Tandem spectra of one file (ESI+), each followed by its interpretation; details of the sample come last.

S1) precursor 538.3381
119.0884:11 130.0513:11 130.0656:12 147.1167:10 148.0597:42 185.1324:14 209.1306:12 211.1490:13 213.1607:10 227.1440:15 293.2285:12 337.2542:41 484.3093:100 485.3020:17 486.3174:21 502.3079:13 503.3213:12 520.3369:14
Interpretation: Composition C29H48NO8+; not identified further. tR 3.1 min.

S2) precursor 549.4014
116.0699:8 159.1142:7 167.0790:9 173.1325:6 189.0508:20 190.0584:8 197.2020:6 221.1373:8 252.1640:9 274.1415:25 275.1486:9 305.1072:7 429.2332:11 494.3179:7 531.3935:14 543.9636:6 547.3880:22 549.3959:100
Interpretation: Best ion formula, uncertain: C30H53N4O5+. This scan alone may not settle the call. tR 3.1 min.

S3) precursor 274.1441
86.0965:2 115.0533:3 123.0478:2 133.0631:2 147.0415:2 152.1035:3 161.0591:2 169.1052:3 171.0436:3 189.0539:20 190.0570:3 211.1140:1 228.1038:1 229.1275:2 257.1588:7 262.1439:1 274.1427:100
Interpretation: Ion C16H20NO3+, likely [M+H]+ of C16H19NO3; structure open. This scan alone may not settle the call. (p = 0.74). tR 3.1 min.
Peak assignments: 274.1427 C16H20NO3+ precursor; 189.0539 C11H9O3+ (C5H11N lost); 171.0436 C11H7O2+; 161.0591 C10H9O2+; 115.0533 C9H7+; 86.0965 C5H12N+
Candidates for C16H19NO3 [M+H]+, with the chance of each: O=C(C=CC=Cc1ccc(O)c(O)c1)N1CCCCC1 (0.18); other (0.82)

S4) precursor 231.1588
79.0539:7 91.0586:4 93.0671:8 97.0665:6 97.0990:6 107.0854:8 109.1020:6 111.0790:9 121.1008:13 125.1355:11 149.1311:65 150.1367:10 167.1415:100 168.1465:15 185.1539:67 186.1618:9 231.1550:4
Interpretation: Ion C12H23O4+, likely [M+H]+ of C12H22O4; structure open. This scan alone may not settle the call. (p = 0.93). tR 3.2 min.
Peak assignments: 185.1539 C11H21O2+ (CH2O2 lost); 149.1311 C11H17+ (CH6O4 lost); 121.1008 C9H13+; 107.0854 C8H11+; 79.0539 C6H7+
Candidates for C12H22O4 [M+H]+, with the chance of each: Dodecanedioic acid, O=C(O)CCCCCCCCCCC(=O)O (0.36); other (0.64)

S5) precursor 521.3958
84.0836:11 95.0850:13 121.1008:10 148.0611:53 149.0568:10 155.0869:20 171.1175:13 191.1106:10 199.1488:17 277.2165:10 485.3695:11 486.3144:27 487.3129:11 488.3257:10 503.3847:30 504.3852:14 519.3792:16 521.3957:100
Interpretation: Composition C30H53N2O5+; not identified further. This scan alone may not settle the call. tR 3.2 min.

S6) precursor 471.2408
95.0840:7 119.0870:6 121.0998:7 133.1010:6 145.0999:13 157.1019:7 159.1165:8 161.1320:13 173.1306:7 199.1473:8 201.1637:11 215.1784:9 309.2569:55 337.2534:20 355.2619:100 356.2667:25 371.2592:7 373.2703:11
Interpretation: Ion C24H39O7S+, likely [M+H]+ of C24H38O7S; structure open. Much of the strong signal is not assigned to this ion. tR 3.2 min.

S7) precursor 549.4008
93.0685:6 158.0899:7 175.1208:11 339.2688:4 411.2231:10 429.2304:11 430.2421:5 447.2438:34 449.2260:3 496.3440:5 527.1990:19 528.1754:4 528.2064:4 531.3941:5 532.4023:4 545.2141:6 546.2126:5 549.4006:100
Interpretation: Best ion formula, uncertain: C30H53N4O5+. This scan alone may not settle the call. tR 3.2 min.

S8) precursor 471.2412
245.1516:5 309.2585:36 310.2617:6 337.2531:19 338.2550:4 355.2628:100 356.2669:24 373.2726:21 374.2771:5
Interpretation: Ion C24H39O7S+, likely [M+H]+ of C24H38O7S; structure open. Much of the strong signal is not assigned to this ion. tR 3.2 min.

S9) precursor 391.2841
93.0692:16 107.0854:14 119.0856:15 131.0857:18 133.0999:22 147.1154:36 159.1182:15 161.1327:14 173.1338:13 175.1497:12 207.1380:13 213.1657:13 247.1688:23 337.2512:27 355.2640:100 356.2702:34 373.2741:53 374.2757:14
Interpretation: Likely cholic acid, CC(CCC(=O)O)C1CCC2C3C(O)CC4CC(O)CCC4(C)C3CC(O)C12C or a close isomer (C24H40O5, [M+H-H2O]+). (p = 0.73). tR 3.2 min.
Peak assignments: 373.2741 C24H37O3+ (H2O lost); 355.2640 C24H35O2+ (2 H2O lost); 337.2512 C24H33O+ (3 H2O lost); 247.1688 C16H23O2+; 207.1380 C13H19O2+; 161.1327 C12H17+; 133.0999 C10H13+; 131.0857 C10H11+; 119.0856 C9H11+; 107.0854 C8H11+; 93.0692 C7H9+
Candidates, with the chance of each: cholic acid, CC(CCC(=O)O)C1CCC2C3C(O)CC4CC(O)CCC4(C)C3CC(O)C12C as [M+H-H2O]+ (0.35); CC(CCC(=O)O)C1CCC2C3CCC4CC(O)CCC4(C)C34OC4CC12C as [M+H]+ (0.04); 3beta-Hydroxy-11-oxo-5beta-cholan-24-oic Acid, CC(CCC(=O)O)C1CCC2C3CCC4CC(O)CCC4(C)C3C(=O)CC12C as [M+H]+ (0.04); CC(CCC(=O)O)C1CCC2C3C(O)CC4CC(O)CCC4(C)C3C(O)CC12C as [M+H-H2O]+ (0.04); 3alpha,12alpha,15alpha-Trihydroxy-5beta-cholan-24-oic Acid, CC(CCC(=O)O)C1CC(O)C2C3CCC4CC(O)CCC4(C)C3CC(O)C12C as [M+H-H2O]+ (0.04); other (0.49)

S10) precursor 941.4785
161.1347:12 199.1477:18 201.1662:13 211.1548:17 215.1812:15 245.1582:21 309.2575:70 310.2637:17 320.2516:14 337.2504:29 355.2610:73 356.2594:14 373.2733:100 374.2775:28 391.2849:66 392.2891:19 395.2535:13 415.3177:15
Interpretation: Best ion formula, uncertain: C48H77O14S2+. This ion alone may not settle the call. (p = 0.66). tR 3.2 min.
Peak assignments: 415.3177 C27H43O3+; 373.2733 C24H37O3+; 355.2610 C24H35O2+; 337.2504 C24H33O+; 320.2516 C21H36S+•; 309.2575 C23H33+; 215.1812 C13H27S+; 201.1662 C12H25S+; 199.1477 C15H19+; 161.1347 C9H21S+

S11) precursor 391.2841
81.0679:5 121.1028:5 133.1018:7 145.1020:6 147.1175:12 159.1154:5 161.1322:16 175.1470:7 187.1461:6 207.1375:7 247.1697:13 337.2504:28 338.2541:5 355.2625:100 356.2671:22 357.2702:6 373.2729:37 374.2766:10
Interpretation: Composition C24H39O4+; not identified further. Class: Steroids and steroid derivatives. This scan alone may not settle the call. (p = 0.98). tR 3.2 min.
Peak assignments: 373.2729 C24H37O3+ (H2O lost); 355.2625 C24H35O2+ (2 H2O lost); 337.2504 C24H33O+ (3 H2O lost); 247.1697 C16H23O2+; 207.1375 C13H19O2+; 175.1470 C13H19+; 161.1322 C12H17+; 159.1154 C12H15+
Candidates, with the chance of each: 3a,7k-chenodeoxy-cholic-acid, CC(CCC(=O)O)C1CCC2C3C(=O)CC4CC(O)CCC4(C)C3CCC12C as [M+H]+ (0.04); 3beta-Hydroxy-11-oxo-5beta-cholan-24-oic Acid, CC(CCC(=O)O)C1CCC2C3CCC4CC(O)CCC4(C)C3C(=O)CC12C as [M+H]+ (0.03); Muricholic acid, CC(CCC(=O)O)C1CCC2C3C(O)C(O)C4CC(O)CCC4(C)C3CCC12C as [M+H-H2O]+ (0.03); other (0.90)

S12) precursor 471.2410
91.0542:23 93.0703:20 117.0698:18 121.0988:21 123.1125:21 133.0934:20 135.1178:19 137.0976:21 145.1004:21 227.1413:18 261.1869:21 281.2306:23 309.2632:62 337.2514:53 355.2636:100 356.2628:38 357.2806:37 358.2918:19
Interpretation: Best ion formula, uncertain: C24H39O7S+. tR 3.2 min.

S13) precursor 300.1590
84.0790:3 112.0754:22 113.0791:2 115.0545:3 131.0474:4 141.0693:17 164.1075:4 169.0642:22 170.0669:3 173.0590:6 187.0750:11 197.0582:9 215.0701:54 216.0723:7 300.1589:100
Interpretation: Tentatively O=C(C=CC=CC=Cc1ccc(O)c(O)c1)N1CCCCC1 (C18H21NO3, [M+H]+). (p = 0.66). tR 3.2 min.
Peak assignments: 300.1589 C18H22NO3+ precursor; 215.0701 C13H11O3+ (C5H11N lost); 197.0582 C13H9O2+; 187.0750 C12H11O2+; 173.0590 C11H9O2+; 169.0642 C12H9O+; 164.1075 C10H14NO+; 141.0693 C11H9+; 115.0545 C9H7+; 112.0754 C6H10NO+
Candidates for C18H21NO3 [M+H]+, with the chance of each: O=C(C=CC=CC=Cc1ccc(O)c(O)c1)N1CCCCC1 (0.66); other (0.34)

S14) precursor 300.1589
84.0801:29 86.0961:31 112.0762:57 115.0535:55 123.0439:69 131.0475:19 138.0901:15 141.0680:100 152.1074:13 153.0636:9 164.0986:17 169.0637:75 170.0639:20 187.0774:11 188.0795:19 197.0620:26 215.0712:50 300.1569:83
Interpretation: Ion C18H22NO3+, likely [M+H]+ of C18H21NO3; structure open. (p = 0.71). tR 3.2 min.
Peak assignments: 300.1569 C18H22NO3+ precursor; 169.0637 C12H9O+; 152.1074 C9H14NO+; 138.0901 C8H12NO+; 123.0439 C7H7O2+; 115.0535 C9H7+; 112.0762 C6H10NO+; 86.0961 C5H12N+; 84.0801 C5H10N+

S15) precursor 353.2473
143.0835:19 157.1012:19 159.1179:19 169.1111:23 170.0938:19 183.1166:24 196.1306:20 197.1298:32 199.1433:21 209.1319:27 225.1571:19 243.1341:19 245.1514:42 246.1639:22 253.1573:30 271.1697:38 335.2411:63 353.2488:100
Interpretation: Best ion formula, uncertain: C24H33O2+. May be an in-source fragment. tR 3.3 min.

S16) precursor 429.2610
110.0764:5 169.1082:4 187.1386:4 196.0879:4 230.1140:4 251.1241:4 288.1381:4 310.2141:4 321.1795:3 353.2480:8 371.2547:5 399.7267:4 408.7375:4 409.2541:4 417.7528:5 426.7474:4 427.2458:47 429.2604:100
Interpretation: Best ion formula, uncertain: C24H38NaO5+. tR 3.3 min.

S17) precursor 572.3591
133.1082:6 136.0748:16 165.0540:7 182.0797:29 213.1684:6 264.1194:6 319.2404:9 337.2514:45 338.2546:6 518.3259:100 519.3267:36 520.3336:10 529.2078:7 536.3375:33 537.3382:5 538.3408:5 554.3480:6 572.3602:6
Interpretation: Likely Tyr-CA, CC(CCC(=O)NC(Cc1ccc(O)cc1)C(=O)O)C1CCC2C3C(O)CC4CC(O)CCC4(C)C3CC(O)C12C or a close isomer (C33H49NO7, [M+H]+). (p = 0.90). tR 3.3 min.
Peak assignments: 572.3602 C33H50NO7+ precursor; 554.3480 C33H48NO6+ (H2O lost); 536.3375 C33H46NO5+ (2 H2O lost); 518.3259 C33H44NO4+ (3 H2O lost); 337.2514 C24H33O+; 319.2404 C24H31+; 182.0797 C9H12NO3+; 165.0540 C9H9O3+; 136.0748 C8H10NO+
Candidates for C33H49NO7 [M+H]+, with the chance of each: Tyr-CA, CC(CCC(=O)NC(Cc1ccc(O)cc1)C(=O)O)C1CCC2C3C(O)CC4CC(O)CCC4(C)C3CC(O)C12C (0.19); other (0.81)

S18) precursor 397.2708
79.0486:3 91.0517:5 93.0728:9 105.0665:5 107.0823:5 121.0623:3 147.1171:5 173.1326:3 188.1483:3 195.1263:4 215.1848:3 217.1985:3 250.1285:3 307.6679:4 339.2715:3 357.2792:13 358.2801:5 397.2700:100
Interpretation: Best ion formula, uncertain: C24H38NaO3+. tR 3.4 min.

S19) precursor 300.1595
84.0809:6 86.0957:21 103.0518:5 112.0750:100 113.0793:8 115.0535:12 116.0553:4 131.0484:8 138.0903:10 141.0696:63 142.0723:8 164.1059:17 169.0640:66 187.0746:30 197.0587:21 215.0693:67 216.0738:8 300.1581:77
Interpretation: Tentatively O=C(C=CC=CC=Cc1ccc(O)c(O)c1)N1CCCCC1 (C18H21NO3, [M+H]+). (p = 0.65). tR 3.4 min.
Peak assignments: 300.1581 C18H22NO3+ precursor; 215.0693 C13H11O3+ (C5H11N lost); 197.0587 C13H9O2+; 187.0746 C12H11O2+; 169.0640 C12H9O+; 164.1059 C10H14NO+; 141.0696 C11H9+; 138.0903 C8H12NO+; 131.0484 C9H7O+; 115.0535 C9H7+; 112.0750 C6H10NO+; 86.0957 C5H12N+; 84.0809 C5H10N+
Candidates for C18H21NO3 [M+H]+, with the chance of each: O=C(C=CC=CC=Cc1ccc(O)c(O)c1)N1CCCCC1 (0.65); other (0.35)

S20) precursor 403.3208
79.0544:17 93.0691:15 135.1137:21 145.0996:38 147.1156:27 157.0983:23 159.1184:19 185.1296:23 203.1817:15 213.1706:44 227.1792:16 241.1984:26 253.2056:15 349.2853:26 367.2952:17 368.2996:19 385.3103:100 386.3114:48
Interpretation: Composition C26H43O3+; not identified further. Much of the strong signal is not assigned to this ion. tR 3.4 min.

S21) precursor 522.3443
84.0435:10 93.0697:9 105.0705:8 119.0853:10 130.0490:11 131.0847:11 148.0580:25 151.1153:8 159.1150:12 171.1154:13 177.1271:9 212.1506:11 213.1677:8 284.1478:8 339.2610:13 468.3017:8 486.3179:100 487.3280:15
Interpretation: Best ion formula, uncertain: C29H48NO7+. (p = 0.90). tR 3.4 min.
Peak assignments: 487.3280 C29H45NO5+•; 486.3179 C29H44NO5+ (2 H2O lost); 284.1478 C14H22NO5+; 177.1271 C12H17O+; 171.1154 C13H15+; 131.0847 C10H11+; 130.0490 C5H8NO3+; 119.0853 C9H11+; 105.0705 C8H9+; 93.0697 C7H9+; 84.0435 C4H6NO+
Candidates for C29H47NO7 [M+H]+, with the chance of each: CC(CCC(=O)OC(=O)C(N)CCC(=O)O)C1CCC2C3C(O)CC4CC(O)CCC4(C)C3CCC12C (0.06); Glutamate conjugated chenodeoxycholic acid, CC(CCC(=O)NC(CCC(=O)O)C(=O)O)C1CCC2C3C(O)CC4CC(O)CCC4(C)C3CCC12C (0.06); other (0.88)

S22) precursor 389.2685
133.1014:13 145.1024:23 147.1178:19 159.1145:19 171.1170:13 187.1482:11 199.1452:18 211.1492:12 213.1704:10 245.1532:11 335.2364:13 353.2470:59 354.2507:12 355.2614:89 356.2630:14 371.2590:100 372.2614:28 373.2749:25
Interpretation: Composition C24H37O4+; not identified further. tR 3.5 min.

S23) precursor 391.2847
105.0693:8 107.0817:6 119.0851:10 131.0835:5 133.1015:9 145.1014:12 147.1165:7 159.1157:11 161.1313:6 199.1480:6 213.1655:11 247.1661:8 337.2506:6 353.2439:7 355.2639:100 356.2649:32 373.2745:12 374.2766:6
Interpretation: Likely cholic acid, CC(CCC(=O)O)C1CCC2C3C(O)CC4CC(O)CCC4(C)C3CC(O)C12C or a close isomer (C24H40O5, [M+H-H2O]+). (p = 0.75). tR 3.5 min.
Peak assignments: 373.2745 C24H37O3+ (H2O lost); 355.2639 C24H35O2+ (2 H2O lost); 337.2506 C24H33O+ (3 H2O lost); 199.1480 C15H19+; 161.1313 C12H17+; 159.1157 C12H15+; 147.1165 C11H15+; 145.1014 C11H13+; 133.1015 C10H13+; 119.0851 C9H11+; 105.0693 C8H9+
Candidates, with the chance of each: cholic acid, CC(CCC(=O)O)C1CCC2C3C(O)CC4CC(O)CCC4(C)C3CC(O)C12C as [M+H-H2O]+ (0.36); CC(CCC(=O)O)C1CCC2C3CCC4CC(O)CCC4(C)C34OC4CC12C as [M+H]+ (0.04); 3beta-Hydroxy-11-oxo-5beta-cholan-24-oic Acid, CC(CCC(=O)O)C1CCC2C3CCC4CC(O)CCC4(C)C3C(=O)CC12C as [M+H]+ (0.04); CC(CCC(=O)O)C1CCC2C3C(O)CC4CC(O)CCC4(C)C3C(O)CC12C as [M+H-H2O]+ (0.04); 3alpha,12alpha,15alpha-Trihydroxy-5beta-cholan-24-oic Acid, CC(CCC(=O)O)C1CC(O)C2C3CCC4CC(O)CCC4(C)C3CC(O)C12C as [M+H-H2O]+ (0.04); other (0.48)

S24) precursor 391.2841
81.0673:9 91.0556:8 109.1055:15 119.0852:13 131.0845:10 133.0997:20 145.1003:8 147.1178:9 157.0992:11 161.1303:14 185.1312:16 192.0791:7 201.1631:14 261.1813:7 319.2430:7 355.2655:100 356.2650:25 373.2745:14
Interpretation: Ion C24H39O4+, likely [M+H]+ of C24H38O4; structure open. tR 3.5 min.

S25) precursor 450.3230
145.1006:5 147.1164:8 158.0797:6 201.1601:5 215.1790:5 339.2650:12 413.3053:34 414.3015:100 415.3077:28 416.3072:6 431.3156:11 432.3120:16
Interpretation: Composition C26H44NO5+; not identified further. This scan alone may not settle the call. tR 3.5 min.

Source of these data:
Source: Homo sapiens
MS platform: maXis
Study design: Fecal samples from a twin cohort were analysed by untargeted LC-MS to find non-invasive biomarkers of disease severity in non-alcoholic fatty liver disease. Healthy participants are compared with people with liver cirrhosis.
This injection: clinical group: liver cirrhosis; extract: methanol-water (1:1); method: reverse phase C18, ESI positive, maXis II; material: feces
Title: twin study
MassIVE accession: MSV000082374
